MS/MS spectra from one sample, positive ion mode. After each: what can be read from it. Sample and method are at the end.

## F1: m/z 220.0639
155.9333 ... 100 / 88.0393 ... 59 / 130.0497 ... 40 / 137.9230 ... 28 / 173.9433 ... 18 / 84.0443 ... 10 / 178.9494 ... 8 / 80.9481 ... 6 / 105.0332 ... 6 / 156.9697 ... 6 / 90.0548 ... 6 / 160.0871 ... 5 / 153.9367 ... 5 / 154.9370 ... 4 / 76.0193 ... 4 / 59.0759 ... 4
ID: By mass alone: 130.0497 C5H8NO3+, 90.0548 C3H8NO2+, 88.0393 C3H6NO2+, 84.0443 C4H6NO+. RT = 503 s

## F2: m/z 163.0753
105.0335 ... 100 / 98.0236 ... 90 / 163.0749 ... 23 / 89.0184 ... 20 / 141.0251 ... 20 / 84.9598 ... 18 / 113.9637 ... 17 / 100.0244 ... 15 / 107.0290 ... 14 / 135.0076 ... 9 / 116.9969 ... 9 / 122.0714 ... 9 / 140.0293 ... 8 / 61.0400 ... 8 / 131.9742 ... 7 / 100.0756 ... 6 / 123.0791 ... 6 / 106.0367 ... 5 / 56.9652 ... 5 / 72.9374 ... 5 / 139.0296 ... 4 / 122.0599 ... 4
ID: The ion is C10H11O2+. RT = 419 s

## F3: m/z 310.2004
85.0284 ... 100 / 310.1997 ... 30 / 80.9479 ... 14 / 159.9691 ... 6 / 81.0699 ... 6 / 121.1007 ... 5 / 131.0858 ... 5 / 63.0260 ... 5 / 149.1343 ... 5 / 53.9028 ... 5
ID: Best ion formula, uncertain: C17H28NO4+. (p = 0.87). RT = 362 s

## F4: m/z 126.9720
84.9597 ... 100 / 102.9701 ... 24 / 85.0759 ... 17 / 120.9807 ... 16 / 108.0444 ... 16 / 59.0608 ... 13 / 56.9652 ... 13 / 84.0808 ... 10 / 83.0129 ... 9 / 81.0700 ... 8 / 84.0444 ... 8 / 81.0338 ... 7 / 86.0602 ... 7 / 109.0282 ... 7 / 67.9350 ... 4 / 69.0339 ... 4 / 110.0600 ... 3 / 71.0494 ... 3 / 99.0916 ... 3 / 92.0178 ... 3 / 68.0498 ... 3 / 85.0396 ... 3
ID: Likely inorganic or metal-containing ion. (p = 0.80). RT = 381 s

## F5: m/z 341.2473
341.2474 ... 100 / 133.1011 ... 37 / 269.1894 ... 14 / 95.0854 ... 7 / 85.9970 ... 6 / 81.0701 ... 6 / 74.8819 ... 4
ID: Fragment formulas: 269.1894 C19H25O+, 133.1011 C10H13+, 95.0854 C7H11+. Best ion formula, uncertain: C23H33O2+. (p = 0.84). RT = 378 s.
Chance of each structure for C23H32O2 [M+H]+: C=C(CC)OC1CCC2C3CCC4=CC(=O)CCC4(C)C3=CCC12C 14%; C#CCOC(=O)C1(C)CCCC2(C)C3CCC(C(C)C)=CC3=CCC12 3%; not listed 83%

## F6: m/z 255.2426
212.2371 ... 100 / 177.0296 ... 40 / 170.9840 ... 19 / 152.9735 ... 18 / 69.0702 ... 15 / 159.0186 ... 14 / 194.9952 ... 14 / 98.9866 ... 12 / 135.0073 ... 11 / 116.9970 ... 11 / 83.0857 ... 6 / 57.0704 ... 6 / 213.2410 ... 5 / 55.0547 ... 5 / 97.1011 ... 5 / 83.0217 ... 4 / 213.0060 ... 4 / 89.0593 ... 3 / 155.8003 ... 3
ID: Neutral losses: HNCO to 212.2371. By mass alone: 83.0857 C6H11+, 69.0702 C5H9+, 57.0704 C4H9+. RT = 378 s

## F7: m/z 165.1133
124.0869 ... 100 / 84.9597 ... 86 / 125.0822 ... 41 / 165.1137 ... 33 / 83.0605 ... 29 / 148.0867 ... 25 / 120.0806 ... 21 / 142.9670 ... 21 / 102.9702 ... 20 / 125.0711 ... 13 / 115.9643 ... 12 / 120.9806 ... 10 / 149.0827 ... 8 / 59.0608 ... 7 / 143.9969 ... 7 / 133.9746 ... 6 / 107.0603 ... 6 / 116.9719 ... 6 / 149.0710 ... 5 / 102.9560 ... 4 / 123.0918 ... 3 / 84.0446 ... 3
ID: Neutral losses: NH3 to 148.0867. Best ion formula, uncertain: C8H13N4+. (p = 0.86). RT = 480 s

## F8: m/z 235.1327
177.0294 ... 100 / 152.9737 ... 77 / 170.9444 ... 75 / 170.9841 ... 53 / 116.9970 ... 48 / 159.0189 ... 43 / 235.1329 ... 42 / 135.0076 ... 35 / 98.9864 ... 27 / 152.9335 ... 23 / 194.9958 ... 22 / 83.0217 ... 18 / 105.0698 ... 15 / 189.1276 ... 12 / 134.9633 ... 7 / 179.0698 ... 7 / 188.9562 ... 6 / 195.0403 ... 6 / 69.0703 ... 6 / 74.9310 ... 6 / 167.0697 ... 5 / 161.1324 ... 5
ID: Neutral losses: CH2O2 to 189.1276. Best ion formula, uncertain: C14H19O3+. The call may need more than this one scan. Some main peaks are unassigned, so the spectrum may be mixed. RT = 361 s

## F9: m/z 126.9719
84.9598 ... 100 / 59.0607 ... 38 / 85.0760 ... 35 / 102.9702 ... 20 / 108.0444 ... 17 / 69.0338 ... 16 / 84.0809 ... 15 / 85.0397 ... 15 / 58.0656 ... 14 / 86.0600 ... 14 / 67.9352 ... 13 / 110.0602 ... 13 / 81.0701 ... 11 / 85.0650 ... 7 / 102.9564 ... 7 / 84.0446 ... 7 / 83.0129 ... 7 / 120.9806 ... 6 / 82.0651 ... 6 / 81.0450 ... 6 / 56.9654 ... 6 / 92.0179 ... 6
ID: Unknown. RT = 451 s

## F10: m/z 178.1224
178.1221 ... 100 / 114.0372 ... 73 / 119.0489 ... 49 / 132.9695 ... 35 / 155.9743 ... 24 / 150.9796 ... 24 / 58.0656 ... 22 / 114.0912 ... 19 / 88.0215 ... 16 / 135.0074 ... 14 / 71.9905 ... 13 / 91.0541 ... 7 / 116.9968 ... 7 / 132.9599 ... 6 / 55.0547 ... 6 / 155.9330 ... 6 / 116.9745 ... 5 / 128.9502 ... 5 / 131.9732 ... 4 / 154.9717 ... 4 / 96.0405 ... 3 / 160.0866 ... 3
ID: Neutral losses: C3H9N to 119.0489. Ion C11H16NO+, likely [M+H]+ of C11H15NO; structure open. RT = 369 s

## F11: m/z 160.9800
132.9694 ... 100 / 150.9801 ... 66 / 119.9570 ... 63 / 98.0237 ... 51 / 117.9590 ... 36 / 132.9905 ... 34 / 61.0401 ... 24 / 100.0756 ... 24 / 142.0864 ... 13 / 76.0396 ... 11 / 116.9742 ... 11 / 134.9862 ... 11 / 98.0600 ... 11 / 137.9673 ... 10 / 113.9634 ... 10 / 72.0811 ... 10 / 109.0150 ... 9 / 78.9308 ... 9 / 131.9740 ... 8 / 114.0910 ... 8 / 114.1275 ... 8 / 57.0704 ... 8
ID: Likely inorganic or metal-containing ion. (p = 0.80). RT = 451 s

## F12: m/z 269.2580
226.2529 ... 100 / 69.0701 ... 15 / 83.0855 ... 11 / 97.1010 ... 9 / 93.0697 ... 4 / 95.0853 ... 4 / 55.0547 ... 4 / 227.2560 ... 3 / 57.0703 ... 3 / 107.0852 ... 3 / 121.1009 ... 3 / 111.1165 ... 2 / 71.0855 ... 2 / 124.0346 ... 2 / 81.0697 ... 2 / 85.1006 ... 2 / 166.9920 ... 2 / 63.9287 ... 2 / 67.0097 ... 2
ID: Neutral losses: HNCO to 226.2529. Best ion formula, uncertain: C16H33N2O+. (p = 0.66). RT = 377 s

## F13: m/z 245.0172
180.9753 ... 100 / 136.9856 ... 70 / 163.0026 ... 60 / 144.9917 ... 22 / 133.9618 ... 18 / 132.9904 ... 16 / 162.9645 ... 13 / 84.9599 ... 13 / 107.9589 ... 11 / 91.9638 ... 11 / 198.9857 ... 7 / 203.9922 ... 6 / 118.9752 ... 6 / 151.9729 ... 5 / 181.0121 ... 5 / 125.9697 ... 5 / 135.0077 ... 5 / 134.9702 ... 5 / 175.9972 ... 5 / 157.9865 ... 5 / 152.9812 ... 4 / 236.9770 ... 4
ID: Likely inorganic or metal-containing ion. (p = 0.80). RT = 444 s

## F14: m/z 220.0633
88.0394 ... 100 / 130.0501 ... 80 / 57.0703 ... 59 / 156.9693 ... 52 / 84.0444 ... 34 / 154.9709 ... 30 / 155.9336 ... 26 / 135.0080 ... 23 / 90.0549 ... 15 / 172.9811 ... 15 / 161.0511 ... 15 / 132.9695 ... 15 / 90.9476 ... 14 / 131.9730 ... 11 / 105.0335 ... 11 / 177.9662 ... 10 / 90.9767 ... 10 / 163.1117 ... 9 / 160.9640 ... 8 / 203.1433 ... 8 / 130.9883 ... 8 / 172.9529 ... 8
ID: Ion C8H14NO4S+, likely [M+H]+ of C8H13NO4S; structure open. Likely class: Carboxylic acids and derivatives. (p = 0.80). RT = 384 s

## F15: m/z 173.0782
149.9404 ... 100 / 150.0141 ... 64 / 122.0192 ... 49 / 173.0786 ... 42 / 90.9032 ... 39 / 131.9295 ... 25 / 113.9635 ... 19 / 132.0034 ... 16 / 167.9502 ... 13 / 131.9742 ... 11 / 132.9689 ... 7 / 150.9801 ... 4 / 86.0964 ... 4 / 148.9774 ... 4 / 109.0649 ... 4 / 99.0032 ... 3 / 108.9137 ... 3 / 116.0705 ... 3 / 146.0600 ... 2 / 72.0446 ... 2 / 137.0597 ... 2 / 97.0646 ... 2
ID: Best ion formula, uncertain: C6H14NaO4+. The call may need more than this one scan. Some main peaks are unassigned, so the spectrum may be mixed. RT = 379 s

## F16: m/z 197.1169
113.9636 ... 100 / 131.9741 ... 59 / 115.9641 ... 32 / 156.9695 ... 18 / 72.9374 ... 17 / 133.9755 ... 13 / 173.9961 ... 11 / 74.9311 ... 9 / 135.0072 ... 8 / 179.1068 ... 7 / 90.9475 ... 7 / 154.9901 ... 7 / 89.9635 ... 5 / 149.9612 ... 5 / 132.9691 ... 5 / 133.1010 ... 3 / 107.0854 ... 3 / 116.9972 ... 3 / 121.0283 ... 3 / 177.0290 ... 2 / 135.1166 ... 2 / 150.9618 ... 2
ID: Best ion formula, uncertain: C11H17O3+. Some main peaks are unassigned, so the spectrum may be mixed. RT = 395 s

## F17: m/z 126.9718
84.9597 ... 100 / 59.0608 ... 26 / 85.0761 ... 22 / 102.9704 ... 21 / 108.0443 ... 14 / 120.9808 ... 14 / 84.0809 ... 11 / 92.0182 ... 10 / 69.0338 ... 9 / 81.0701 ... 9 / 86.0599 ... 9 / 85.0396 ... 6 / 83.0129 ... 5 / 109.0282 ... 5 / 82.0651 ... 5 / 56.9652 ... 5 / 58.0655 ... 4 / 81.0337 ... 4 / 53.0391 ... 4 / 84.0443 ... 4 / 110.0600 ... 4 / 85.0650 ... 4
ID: Likely inorganic or metal-containing ion. A better scan would help confirm this. (p = 0.78). RT = 416 s

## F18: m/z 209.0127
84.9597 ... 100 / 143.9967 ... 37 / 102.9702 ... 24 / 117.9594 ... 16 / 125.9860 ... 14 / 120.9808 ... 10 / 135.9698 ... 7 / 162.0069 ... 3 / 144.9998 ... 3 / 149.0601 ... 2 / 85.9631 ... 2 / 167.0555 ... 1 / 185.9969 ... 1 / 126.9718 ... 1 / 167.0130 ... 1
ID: Likely inorganic or metal-containing ion. (p = 0.80). RT = 400 s

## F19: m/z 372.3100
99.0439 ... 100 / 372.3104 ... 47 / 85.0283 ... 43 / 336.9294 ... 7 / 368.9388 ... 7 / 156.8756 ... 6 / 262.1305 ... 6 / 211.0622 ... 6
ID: Best ion formula, uncertain: C21H42NO4+. (p = 0.51). RT = 354 s

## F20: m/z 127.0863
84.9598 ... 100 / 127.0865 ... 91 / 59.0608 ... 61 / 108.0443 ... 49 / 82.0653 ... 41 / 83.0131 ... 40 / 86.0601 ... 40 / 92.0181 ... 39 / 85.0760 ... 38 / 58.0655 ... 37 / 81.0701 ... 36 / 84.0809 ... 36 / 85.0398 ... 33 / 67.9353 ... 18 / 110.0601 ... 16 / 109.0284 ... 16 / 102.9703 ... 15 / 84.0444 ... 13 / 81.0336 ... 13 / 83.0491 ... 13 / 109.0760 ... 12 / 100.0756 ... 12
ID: Neutral losses: C2H2O to 85.0760, C3H6 to 85.0398, HNCO to 84.0809, CH3NO to 82.0653. The ion is C6H11N2O+. (p = 0.99). RT = 379 s

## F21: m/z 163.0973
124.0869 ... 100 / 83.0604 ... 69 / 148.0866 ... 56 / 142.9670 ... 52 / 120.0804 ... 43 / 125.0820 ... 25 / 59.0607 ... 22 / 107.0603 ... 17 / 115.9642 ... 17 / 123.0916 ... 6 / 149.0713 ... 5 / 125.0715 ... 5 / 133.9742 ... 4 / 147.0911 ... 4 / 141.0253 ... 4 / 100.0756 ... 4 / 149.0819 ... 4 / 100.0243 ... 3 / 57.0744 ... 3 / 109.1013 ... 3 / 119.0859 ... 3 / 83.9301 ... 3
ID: Best ion formula, uncertain: C8H11N4+. (p = 0.73). RT = 434 s

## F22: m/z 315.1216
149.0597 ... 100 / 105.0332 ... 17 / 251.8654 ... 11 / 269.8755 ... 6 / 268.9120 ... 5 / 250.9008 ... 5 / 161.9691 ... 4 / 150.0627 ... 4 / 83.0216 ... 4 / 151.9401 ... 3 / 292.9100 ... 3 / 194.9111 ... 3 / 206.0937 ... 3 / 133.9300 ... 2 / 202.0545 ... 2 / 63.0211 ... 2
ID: Tentatively Diethylene glycol dibenzoate, O=C(OCCOCCOC(=O)c1ccccc1)c1ccccc1 (C18H18O5, [M+H]+). A better scan would help confirm this. (p = 0.66). RT = 446 s.
Chance of each structure for C18H18O5 [M+H]+: Diethylene glycol dibenzoate, O=C(OCCOCCOC(=O)c1ccccc1)c1ccccc1 66%; not listed 34%

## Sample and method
Organism or sample type: Homo sapiens
MS platform: Q Exactive
Preparation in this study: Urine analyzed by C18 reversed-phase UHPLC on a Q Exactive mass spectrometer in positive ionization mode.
Method: C18 RP-UHPLC positive mode, Q Exactive
Material: urine
Clinical group: healthy
Dataset: SEED Grants - - Urine
